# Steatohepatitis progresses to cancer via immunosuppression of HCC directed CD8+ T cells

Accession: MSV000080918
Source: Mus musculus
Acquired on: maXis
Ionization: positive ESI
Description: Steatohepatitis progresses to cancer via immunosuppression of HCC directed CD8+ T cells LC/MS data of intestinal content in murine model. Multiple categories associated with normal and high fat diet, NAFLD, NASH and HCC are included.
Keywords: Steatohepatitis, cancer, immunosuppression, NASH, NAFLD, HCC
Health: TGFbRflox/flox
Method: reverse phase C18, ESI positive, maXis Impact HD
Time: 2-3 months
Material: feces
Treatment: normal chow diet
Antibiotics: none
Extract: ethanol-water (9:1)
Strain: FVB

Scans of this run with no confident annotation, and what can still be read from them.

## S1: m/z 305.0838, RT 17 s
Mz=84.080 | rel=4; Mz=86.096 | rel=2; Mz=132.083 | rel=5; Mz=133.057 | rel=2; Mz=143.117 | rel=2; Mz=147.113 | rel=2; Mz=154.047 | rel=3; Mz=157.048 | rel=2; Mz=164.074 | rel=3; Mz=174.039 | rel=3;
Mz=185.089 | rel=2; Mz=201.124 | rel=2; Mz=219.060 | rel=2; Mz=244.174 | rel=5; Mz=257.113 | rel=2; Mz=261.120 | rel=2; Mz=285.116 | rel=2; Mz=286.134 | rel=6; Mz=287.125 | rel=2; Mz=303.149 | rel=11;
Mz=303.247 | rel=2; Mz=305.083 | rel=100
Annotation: Fragments with one fitting formula: 86.096 C5H12N+.

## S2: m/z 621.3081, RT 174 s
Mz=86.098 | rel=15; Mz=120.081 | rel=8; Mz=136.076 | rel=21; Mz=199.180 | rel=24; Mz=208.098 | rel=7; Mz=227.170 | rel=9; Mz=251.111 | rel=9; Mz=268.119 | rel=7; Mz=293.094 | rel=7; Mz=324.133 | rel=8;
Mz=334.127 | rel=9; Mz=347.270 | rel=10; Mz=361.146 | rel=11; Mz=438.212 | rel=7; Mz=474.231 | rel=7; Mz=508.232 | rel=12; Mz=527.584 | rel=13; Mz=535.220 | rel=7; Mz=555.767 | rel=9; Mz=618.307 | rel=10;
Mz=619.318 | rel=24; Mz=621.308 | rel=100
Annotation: Fragments with one fitting formula: 136.076 C8H10NO+, 120.081 C8H10N+.

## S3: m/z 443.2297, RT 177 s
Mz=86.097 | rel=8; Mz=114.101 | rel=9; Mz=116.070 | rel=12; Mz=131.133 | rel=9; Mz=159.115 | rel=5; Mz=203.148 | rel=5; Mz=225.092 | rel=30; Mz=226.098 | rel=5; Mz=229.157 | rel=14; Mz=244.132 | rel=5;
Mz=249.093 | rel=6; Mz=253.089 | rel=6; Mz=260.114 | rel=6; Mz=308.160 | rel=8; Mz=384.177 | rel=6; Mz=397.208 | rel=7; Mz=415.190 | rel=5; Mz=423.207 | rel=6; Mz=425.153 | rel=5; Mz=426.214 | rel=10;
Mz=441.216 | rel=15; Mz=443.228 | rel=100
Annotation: Fragments with one fitting formula: 116.070 C5H10NO2+.

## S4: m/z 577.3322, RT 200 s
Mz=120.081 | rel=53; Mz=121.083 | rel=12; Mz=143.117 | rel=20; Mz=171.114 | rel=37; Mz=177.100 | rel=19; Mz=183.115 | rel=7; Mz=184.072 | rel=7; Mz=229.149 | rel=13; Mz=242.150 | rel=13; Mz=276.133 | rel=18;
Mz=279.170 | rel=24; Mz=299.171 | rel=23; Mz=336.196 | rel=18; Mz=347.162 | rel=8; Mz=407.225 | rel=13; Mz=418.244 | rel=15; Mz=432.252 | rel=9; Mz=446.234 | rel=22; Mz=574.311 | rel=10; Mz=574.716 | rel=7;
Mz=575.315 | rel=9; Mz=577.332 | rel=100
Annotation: Ion C28H45N6O7+, likely [M+H]+ of C28H44N6O7; structure open. This scan alone may not settle the call. (p = 0.79)

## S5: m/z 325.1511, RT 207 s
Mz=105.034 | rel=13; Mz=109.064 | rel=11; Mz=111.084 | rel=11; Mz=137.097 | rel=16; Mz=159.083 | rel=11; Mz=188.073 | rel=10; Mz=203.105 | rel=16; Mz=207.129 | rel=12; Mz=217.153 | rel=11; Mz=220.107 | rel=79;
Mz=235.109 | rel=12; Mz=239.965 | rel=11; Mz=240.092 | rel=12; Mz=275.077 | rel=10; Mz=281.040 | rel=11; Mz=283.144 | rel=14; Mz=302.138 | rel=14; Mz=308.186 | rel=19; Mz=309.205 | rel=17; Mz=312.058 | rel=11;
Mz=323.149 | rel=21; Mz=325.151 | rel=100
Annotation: Fragments with one fitting formula: 109.064 C7H9O+.

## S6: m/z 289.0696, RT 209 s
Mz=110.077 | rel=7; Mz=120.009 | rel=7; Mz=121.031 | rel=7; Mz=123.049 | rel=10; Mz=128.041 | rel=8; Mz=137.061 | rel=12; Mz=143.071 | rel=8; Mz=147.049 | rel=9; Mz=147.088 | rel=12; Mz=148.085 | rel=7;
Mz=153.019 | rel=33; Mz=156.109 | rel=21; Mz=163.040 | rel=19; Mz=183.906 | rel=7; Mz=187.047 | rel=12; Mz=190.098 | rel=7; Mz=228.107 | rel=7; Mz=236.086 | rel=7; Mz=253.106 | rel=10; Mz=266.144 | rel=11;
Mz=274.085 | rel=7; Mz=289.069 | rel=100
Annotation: Best ion formula, uncertain: C15H13O6+. This scan alone may not settle the call.

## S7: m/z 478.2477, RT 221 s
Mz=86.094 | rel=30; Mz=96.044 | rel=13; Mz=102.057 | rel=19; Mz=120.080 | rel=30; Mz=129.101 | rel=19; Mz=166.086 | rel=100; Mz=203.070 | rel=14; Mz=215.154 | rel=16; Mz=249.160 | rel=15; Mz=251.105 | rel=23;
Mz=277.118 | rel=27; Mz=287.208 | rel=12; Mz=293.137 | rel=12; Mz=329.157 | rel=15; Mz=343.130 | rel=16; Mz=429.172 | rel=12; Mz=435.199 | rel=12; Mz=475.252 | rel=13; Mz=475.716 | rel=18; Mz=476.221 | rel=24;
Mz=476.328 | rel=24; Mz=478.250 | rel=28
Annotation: Fragments with one fitting formula: 120.080 C8H10N+, 96.044 C5H6NO+.

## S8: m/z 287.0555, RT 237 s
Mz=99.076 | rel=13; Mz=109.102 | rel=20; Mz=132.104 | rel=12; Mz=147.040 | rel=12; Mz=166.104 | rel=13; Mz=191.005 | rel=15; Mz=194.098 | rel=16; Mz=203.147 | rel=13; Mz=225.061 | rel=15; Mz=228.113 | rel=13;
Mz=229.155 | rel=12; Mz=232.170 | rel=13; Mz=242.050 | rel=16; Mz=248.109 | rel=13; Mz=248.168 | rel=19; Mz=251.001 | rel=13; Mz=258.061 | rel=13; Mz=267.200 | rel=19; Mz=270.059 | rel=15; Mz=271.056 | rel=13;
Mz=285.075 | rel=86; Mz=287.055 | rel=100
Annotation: No annotation.

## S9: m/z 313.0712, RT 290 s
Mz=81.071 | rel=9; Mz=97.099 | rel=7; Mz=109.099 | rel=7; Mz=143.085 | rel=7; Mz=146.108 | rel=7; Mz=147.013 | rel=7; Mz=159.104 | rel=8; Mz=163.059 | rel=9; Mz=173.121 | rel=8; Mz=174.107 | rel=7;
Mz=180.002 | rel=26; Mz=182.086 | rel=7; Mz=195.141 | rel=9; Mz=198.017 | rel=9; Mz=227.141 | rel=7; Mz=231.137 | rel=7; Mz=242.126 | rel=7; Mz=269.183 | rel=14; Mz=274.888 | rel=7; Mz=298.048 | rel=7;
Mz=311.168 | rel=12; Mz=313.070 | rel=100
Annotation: Fragments with one fitting formula: 143.085 C11H11+.

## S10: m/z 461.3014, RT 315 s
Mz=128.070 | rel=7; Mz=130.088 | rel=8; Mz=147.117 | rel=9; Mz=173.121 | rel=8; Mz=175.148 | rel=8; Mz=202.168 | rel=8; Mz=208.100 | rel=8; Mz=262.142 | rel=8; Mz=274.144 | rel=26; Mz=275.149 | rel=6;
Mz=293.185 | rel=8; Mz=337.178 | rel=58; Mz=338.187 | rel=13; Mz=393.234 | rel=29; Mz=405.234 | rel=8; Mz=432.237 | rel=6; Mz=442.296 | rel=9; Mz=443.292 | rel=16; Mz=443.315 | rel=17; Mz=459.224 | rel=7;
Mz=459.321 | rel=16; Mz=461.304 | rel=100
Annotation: Best ion formula, uncertain: C29H42NaO3+. This ion alone may not settle the call.

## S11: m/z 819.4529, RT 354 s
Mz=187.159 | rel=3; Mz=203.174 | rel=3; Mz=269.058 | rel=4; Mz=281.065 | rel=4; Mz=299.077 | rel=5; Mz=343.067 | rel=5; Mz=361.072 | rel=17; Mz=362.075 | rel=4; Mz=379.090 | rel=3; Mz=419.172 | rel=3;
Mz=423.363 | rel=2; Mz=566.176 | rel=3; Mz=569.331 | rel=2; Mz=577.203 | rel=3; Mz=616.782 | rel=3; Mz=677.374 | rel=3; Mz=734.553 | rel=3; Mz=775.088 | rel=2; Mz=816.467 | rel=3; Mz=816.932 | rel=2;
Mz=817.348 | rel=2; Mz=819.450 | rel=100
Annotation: Best ion formula, uncertain: C42H68NaO14+. This scan alone may not settle the call.

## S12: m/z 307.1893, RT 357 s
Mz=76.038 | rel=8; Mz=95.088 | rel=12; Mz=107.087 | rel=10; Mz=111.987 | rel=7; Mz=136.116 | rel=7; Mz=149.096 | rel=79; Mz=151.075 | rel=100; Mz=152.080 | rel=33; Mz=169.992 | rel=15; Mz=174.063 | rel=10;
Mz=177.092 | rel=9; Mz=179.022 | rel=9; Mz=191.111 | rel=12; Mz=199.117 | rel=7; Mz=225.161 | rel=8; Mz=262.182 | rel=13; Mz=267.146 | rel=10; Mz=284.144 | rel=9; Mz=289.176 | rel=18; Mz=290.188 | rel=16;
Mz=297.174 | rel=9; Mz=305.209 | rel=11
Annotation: Best ion formula, uncertain: C18H27O4+. (p = 0.82).
Candidates for C18H26O4 [M+H]+, with the chance of each: 5'-Carboxy-gamma-chromanol, Cc1c(O)cc2c(c1C)OC(C)(CCCC(C)C(=O)O)CC2 0.20 | none of these 0.80

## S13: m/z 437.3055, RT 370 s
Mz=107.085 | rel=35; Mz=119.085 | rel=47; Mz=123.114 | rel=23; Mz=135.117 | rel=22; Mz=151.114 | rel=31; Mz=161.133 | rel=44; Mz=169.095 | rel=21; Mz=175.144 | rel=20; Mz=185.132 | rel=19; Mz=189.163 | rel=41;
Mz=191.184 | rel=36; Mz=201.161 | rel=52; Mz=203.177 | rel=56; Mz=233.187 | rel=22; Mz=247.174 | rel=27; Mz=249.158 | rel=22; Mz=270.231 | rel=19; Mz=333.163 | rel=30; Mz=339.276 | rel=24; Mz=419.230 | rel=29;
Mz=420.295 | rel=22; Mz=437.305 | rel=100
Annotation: Best ion formula, uncertain: C29H41O3+. Some main peaks are unassigned, so the spectrum may be mixed.

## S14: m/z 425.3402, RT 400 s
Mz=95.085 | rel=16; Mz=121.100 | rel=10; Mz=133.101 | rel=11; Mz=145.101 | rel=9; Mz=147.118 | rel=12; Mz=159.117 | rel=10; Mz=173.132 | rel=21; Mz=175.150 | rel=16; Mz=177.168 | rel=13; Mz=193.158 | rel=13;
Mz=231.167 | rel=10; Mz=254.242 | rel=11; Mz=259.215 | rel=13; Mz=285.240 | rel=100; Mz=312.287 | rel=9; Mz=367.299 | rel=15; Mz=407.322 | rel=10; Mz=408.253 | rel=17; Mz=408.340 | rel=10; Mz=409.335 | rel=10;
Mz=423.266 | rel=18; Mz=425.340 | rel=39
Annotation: Best ion formula, uncertain: C29H45O2+. This scan alone may not settle the call. Some main peaks are unassigned, so the spectrum may be mixed.

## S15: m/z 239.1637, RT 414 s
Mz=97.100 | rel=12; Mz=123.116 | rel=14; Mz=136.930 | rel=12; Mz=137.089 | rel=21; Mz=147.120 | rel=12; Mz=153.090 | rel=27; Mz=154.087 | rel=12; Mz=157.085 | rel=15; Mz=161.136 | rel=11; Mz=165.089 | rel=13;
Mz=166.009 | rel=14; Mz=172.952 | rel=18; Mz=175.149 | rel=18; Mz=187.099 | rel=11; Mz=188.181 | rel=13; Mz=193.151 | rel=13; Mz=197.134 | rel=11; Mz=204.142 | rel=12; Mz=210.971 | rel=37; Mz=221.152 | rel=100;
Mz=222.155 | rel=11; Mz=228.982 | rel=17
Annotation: Ion formula C14H23O3+; adduct and structure open. Some main peaks are unassigned, so the spectrum may be mixed.

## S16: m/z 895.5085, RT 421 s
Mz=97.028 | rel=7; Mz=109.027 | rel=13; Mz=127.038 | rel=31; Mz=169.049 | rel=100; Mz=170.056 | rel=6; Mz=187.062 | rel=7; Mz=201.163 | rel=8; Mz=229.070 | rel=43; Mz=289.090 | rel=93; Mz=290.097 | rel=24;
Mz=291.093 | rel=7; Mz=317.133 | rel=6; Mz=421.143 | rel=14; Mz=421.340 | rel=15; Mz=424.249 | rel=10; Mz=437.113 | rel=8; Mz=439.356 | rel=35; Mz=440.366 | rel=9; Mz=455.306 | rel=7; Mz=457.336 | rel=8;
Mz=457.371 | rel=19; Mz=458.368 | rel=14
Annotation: Ion C47H75O16+, likely [M+H]+ of C47H74O16; structure open. (p = 0.76)

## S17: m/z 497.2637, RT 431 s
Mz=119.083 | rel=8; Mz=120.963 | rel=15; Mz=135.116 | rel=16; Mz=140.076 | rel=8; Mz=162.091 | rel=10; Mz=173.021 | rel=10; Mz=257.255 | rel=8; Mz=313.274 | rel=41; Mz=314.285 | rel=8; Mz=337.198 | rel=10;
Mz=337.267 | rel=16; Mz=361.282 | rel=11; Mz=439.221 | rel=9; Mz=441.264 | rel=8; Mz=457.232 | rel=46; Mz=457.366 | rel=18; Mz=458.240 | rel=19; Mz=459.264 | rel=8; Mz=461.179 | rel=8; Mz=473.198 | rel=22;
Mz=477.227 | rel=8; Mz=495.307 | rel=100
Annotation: Fragments with one fitting formula: 135.116 C10H15+.

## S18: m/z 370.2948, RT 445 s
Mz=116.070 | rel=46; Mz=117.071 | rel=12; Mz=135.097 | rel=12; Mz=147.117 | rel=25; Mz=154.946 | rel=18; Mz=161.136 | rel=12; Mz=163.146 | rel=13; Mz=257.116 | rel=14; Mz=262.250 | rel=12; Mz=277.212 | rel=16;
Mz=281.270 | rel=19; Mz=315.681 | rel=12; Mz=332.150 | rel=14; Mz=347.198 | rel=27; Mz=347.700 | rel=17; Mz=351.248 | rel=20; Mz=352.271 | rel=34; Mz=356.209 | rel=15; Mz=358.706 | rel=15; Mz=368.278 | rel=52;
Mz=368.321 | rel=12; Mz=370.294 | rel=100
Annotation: Best ion formula, uncertain: C21H40NO4+. Some main peaks are unassigned, so the spectrum may be mixed.

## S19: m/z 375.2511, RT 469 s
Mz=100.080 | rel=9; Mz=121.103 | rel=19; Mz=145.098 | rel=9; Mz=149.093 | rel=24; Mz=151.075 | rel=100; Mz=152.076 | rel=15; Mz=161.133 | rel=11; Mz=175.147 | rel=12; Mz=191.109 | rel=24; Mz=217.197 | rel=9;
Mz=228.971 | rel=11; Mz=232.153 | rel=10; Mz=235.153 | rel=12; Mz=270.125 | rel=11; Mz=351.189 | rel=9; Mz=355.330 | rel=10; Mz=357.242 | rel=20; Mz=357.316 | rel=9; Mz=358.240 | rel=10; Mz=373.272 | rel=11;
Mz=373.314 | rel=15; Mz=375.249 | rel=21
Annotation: Ion formula C23H35O4+; adduct and structure open. This scan alone may not settle the call.

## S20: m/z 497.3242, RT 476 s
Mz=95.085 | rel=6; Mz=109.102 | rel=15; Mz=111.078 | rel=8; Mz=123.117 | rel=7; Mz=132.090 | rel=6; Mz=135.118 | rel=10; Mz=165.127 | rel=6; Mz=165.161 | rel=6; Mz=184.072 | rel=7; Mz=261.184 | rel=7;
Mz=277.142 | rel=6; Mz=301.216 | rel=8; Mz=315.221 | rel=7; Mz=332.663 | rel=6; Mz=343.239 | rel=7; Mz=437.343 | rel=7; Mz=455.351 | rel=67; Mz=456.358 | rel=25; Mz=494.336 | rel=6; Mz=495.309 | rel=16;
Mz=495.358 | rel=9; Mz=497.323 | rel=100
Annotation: Fragments with one fitting formula: 165.127 C11H17O+, 95.085 C7H11+.

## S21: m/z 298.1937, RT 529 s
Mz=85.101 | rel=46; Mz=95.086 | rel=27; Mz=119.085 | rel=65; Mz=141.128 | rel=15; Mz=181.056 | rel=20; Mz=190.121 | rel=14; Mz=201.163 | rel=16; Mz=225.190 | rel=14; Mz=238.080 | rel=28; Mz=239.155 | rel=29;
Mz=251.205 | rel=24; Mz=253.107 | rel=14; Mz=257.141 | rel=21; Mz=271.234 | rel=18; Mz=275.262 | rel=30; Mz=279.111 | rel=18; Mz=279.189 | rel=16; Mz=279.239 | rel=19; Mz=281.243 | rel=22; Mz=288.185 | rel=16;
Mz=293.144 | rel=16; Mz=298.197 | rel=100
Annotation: Fragments with one fitting formula: 119.085 C9H11+, 85.101 C6H13+.

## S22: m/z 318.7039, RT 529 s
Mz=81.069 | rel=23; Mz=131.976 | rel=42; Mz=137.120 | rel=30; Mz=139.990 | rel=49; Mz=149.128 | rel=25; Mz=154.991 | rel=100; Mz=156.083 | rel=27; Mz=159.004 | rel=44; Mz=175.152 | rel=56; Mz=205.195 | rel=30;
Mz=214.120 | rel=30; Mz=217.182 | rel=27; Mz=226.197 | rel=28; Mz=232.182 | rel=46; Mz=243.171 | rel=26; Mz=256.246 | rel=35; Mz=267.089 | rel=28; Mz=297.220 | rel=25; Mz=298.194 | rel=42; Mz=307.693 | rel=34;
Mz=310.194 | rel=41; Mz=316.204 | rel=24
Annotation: Fragments with one fitting formula: 81.069 C6H9+.
